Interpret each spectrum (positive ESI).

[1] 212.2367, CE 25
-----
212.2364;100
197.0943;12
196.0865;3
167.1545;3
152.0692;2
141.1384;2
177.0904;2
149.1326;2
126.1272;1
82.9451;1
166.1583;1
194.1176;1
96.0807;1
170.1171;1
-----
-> Ion formula probably C14H30N+. May be an in-source fragment. Elutes at 1.2 min.

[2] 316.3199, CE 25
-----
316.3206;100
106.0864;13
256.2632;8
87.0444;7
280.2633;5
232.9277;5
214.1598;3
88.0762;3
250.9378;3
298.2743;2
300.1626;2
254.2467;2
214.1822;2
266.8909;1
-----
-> Ion formula probably C19H42NO2+. The spectrum may be mixed. Elutes at 1.3 min.
Fragment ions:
  m/z 87.0444 C4H7O2+
  m/z 256.2632 C16H34NO+ loss of C3H8O
  m/z 316.3206 C19H42NO2+ precursor

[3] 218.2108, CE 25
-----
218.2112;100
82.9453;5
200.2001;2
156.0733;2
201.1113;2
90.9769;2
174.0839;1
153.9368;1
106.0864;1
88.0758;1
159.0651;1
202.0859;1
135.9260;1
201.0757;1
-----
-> Composition C12H28NO2+; not identified further. A better scan would help confirm this. Elutes at 1.3 min.

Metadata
Source: Homo sapiens
MS platform: ABI Sciex 6600 TripleTOF
Material: Cultured cells
Genotype: wild type
Strain: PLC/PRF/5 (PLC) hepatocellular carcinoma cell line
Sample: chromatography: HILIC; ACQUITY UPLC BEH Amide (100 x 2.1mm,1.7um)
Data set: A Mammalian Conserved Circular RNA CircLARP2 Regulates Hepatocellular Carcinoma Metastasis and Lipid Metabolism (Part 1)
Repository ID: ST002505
